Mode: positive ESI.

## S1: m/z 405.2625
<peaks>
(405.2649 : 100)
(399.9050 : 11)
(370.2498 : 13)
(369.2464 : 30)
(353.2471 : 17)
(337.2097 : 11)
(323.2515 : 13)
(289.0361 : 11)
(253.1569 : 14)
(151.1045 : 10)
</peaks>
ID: Ion formula C24H37O5+; adduct and structure open. This scan alone may not settle the call. Retention 4.1 min.

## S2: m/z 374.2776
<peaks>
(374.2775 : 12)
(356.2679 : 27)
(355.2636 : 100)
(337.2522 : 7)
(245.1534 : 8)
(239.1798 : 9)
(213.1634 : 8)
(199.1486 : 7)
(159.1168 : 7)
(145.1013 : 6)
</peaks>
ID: Candidate ion formulas, none certain: C20H37N3NaO2+ 0.10. Retention 4.5 min.

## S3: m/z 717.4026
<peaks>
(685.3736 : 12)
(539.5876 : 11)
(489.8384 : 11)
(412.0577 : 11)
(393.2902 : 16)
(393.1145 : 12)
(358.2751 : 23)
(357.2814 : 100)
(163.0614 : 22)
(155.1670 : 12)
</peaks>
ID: Ion formula probably C36H61O14+. This scan alone may not settle the call. Retention 4.1 min.
Assigned peaks: 163.0614: C6H11O5+; 357.2814: C24H37O2+

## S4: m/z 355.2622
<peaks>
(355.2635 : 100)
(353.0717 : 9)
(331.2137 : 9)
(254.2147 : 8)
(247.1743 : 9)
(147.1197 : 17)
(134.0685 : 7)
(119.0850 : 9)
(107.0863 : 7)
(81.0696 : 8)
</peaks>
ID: By mass alone: 107.0863 C8H11+. Retention 4.0 min.

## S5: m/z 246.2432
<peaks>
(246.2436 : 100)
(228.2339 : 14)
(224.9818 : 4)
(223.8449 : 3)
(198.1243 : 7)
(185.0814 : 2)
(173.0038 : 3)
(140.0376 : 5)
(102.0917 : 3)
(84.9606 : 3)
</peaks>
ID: Ion C14H32NO2+, likely [M+H]+ of C14H31NO2; structure open. Retention 3.9 min.

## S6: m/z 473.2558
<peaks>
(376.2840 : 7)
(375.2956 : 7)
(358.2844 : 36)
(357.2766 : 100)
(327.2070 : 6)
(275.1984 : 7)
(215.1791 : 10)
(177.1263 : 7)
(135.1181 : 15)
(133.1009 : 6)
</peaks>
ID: Ion C24H41O7S+, likely [M+H]+ of C24H40O7S; structure open. Some main peaks are unassigned, so the spectrum may be mixed. Retention 4.4 min.

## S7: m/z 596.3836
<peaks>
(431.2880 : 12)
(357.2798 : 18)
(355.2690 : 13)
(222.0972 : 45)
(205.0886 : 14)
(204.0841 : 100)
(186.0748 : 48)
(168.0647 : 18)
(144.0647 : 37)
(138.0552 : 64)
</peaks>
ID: Ion formula probably C32H54NO9+. This scan alone may not settle the call. Retention 4.0 min.

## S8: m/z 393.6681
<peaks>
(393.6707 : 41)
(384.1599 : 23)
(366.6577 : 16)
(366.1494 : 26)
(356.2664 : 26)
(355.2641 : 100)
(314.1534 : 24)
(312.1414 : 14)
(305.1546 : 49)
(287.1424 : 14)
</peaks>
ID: Mass differences fit HCN to 366.6577. Retention 3.9 min.

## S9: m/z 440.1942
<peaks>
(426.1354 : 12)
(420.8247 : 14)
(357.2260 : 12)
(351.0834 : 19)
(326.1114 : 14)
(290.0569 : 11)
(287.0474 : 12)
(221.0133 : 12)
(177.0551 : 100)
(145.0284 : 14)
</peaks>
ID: Ion formula probably C21H30NO9+. This scan alone may not settle the call. Retention 4.0 min.
Assigned peaks: 145.0284: C9H5O2+; 177.0551: C10H9O3+

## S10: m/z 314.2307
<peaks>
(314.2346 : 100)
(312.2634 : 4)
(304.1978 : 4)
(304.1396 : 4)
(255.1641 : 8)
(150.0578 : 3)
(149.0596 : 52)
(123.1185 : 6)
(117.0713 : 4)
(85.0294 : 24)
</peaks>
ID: Ion formula C17H32NO4+; adduct and structure open. This scan alone may not settle the call. Retention 4.1 min.
Assigned peaks: 85.0294: C4H5O2+; 117.0713: C9H9+; 123.1185: C9H15+; 149.0596: C9H9O2+; 314.2346: precursor

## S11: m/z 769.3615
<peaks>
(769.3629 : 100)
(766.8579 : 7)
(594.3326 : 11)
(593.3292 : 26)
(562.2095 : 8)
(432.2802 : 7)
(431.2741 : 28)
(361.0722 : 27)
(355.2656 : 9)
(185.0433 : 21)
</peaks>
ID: Ion formula probably C36H58NaO16+. Retention 3.9 min.
Assigned peaks: 185.0433: C6H10NaO5+; 355.2656: C24H35O2+; 593.3292: C30H50NaO10+; 769.3629: precursor

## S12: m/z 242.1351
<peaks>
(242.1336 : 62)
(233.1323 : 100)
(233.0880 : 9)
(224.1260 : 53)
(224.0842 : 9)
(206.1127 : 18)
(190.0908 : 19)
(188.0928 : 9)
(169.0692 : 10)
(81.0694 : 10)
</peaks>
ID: Mass differences fit H2O to 224.1260. Retention 4.6 min.

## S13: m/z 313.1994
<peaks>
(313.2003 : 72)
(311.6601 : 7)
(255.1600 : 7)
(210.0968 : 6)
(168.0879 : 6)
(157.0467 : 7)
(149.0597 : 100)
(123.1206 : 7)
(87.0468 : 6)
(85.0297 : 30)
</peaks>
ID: Ion formula probably C17H29O5+. This scan alone may not settle the call. Retention 4.0 min.
Assigned peaks: 85.0297: C4H5O2+; 149.0597: C9H9O2+; 255.1600: C14H23O4+ (loss of C3H6O); 313.2003: precursor
Structure candidates for C17H28O5 [M+H]+, most likely first: Arteether, CCOC1OC2OC3(C)CCC4C(C)CCC(C1C)C24OO3 0.18; 7-O-methylkoninginin D, CCCCCCC(O)C1CC(OC)C2=C(O1)C(O)CCC2=O 0.03; something else 0.79

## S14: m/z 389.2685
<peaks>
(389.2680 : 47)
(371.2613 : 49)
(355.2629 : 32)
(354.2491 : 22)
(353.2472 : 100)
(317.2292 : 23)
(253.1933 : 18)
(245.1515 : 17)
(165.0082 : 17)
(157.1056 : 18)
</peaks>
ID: Ion formula C24H37O4+; adduct and structure open. Retention 4.3 min.

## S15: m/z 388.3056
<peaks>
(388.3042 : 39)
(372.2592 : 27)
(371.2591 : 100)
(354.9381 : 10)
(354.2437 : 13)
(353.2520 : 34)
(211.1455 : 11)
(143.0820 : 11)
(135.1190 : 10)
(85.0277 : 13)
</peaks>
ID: Ion formula probably C21H42NO5+. This scan alone may not settle the call. Some main peaks are unassigned, so the spectrum may be mixed. Retention 4.5 min.

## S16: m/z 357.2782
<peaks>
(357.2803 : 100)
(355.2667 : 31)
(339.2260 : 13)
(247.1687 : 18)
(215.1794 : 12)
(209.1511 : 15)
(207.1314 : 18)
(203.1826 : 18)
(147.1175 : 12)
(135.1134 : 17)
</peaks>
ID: Ion formula C24H37O2+; adduct and structure open. This scan alone may not settle the call. Retention 4.4 min.

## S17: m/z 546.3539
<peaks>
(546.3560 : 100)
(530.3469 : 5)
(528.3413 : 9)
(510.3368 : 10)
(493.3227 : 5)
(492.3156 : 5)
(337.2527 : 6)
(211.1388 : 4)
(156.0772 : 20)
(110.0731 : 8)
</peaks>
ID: [M+H]+ of C30H47N3O6; a weak lead is His-CA, CC(CCC(=O)NC(Cc1cnc[nH]1)C(=O)O)C1CCC2C3C(O)CC4CC(O)CCC4(C)C3CC(O)C12C or something close to it. Retention 3.7 min.

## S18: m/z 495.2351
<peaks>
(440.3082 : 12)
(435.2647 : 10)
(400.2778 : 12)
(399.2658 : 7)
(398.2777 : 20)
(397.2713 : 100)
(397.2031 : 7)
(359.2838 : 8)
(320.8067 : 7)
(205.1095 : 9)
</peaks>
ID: Ion formula probably C24H40NaO7S+. This scan alone may not settle the call. Retention 4.4 min.
Assigned peaks: 205.1095: C9H17O5+; 359.2838: C20H39O5+; 397.2713: C24H38NaO3+ (loss of H2O4S)
Structure candidates for C24H40O7S [M+Na]+, most likely first: CC(CCC(=O)O)C1CCC2C3CCC4CC(OS(=O)(=O)O)CCC4(C)C3CC(O)C12C 0.16; Chenodeoxycholic acid sulfate, CC(CCC(=O)O)C1CCC2C3C(OS(=O)(=O)O)CC4CC(O)CCC4(C)C3CCC12C 0.04; deoxycholic acid 12-sulfate, CC(CCC(=O)O)C1CCC2C3CCC4CC(O)CCC4(C)C3CC(OS(=O)(=O)O)C12C 0.03; something else 0.77

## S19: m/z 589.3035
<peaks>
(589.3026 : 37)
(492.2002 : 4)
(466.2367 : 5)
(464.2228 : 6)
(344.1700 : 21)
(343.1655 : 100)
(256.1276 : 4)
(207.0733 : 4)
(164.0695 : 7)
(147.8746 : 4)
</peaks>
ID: Ion C33H41N4O6+, likely [M+H]+ of C33H40N4O6; structure open. Class: Tetrapyrroles and derivatives. Retention 3.7 min.
Structure candidates for C33H40N4O6 [M+H]+, most likely first: C=CC1=C(C)C(CC2=NC(=Cc3[nH]c(CC4NC(=O)C(C)=C4CC)c(C)c3CCC(=O)O)C(CCC(=O)O)=C2C)NC1=O 0.45; C=CC1=C(C)C(=O)NC1CC1=NC(=Cc2[nH]c(CC3NC(=O)C(CC)=C3C)c(C)c2CCC(=O)O)C(CCC(=O)O)=C1C 0.07; something else 0.48

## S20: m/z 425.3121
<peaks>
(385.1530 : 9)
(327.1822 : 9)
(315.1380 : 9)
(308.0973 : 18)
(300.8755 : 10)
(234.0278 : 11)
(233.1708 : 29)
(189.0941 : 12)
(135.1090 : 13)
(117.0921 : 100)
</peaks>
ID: [M+H]+ of C21H44O8, probably PPG (7), CC(O)COC(C)COC(C)COC(C)COC(C)COC(C)COC(C)CO. Class: Organooxygen compounds. Retention 3.9 min.
Assigned peaks: 117.0921: C6H13O2+
Structure candidates for C21H44O8 [M+H]+, most likely first: PPG (7), CC(O)COC(C)COC(C)COC(C)COC(C)COC(C)COC(C)CO 0.79; something else 0.21

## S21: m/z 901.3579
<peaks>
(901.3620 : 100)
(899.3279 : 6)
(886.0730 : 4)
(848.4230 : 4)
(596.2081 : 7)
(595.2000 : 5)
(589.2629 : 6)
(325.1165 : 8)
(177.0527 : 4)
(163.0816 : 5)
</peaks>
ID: Ion formula probably C48H54N4NaO12+. This ion alone may not settle the call. Retention 3.8 min.

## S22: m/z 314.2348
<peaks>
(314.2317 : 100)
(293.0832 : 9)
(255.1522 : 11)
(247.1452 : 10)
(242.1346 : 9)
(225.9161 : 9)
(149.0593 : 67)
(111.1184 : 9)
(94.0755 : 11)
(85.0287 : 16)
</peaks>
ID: Ion formula C17H32NO4+; adduct and structure open. This scan alone may not settle the call. Retention 4.1 min.

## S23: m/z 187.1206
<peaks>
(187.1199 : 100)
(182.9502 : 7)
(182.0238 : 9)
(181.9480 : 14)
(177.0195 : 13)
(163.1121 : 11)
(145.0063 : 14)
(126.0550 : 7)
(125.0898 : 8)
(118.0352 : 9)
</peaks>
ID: Ion formula C10H16N2Na+; adduct and structure open. This ion alone may not settle the call. Retention 4.1 min.

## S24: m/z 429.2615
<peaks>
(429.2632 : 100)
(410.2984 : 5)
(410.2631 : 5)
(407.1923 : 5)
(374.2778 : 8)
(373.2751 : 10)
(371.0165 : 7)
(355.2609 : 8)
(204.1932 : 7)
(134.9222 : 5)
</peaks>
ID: Ion formula probably C24H38NaO5+. This scan alone may not settle the call. Retention 4.5 min.

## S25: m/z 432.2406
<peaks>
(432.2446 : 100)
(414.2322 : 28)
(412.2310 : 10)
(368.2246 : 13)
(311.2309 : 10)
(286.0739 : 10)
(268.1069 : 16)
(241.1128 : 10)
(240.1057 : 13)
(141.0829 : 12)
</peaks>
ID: Mass differences fit H2O to 414.2322, CH2O2 + H2O to 368.2246. Retention 3.8 min.

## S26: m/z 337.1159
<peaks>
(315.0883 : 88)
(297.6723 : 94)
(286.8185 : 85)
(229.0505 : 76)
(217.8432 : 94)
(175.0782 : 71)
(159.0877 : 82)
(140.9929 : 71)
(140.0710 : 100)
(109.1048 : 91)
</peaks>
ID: Ion formula probably C17H18N2NaO4+. This ion alone may not settle the call. Retention 3.9 min.

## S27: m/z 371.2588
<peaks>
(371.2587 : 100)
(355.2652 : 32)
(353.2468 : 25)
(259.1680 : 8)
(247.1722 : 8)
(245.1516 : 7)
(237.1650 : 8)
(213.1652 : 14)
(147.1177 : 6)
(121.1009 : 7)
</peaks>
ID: Ion formula C24H35O3+; adduct and structure open. Retention 4.5 min.

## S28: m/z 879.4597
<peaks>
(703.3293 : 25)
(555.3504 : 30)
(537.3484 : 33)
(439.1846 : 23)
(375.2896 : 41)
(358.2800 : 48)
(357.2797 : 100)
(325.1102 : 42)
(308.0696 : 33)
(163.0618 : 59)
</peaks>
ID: Ion formula probably C42H71O19+. Retention 4.1 min.
Assigned peaks: 163.0618: C6H11O5+; 325.1102: C19H17O5+; 357.2797: C24H37O2+; 375.2896: C24H39O3+; 439.1846: C18H31O12+; 537.3484: C30H49O8+

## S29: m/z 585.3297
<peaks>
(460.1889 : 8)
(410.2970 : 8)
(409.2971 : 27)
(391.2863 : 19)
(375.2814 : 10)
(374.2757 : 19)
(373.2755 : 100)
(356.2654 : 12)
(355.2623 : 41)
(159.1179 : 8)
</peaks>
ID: Likely Cholic acid glucuronide, CC(CCC(=O)O)C1CCC2C3C(O)CC4CC(OC5OC(C(=O)O)C(O)C(O)C5O)CCC4(C)C3CC(O)C12C or a close isomer (C30H48O11, [M+H]+). Class: Steroids and steroid derivatives. Retention 4.0 min.
Assigned peaks: 159.1179: C12H15+; 355.2623: C24H35O2+; 373.2755: C24H37O3+; 391.2863: C24H39O4+; 409.2971: C24H41O5+

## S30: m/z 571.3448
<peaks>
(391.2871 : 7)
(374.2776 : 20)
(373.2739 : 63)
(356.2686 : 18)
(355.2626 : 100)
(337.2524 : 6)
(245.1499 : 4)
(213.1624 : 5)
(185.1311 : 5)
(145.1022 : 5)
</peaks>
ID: Ion formula C30H51O10+; adduct and structure open. Some main peaks are unassigned, so the spectrum may be mixed. Retention 4.2 min.

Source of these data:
Organism: Homo sapiens
Acquired on: impact
Sample metadata: material: feces; extract: ethanol-water (9:1); time: day 18; clinical group: healthy; method: C18 reverse phase, ESI positive, Maxis Impact HD
Project: Malawi Legume Study
Keywords: Stool, metabolomics
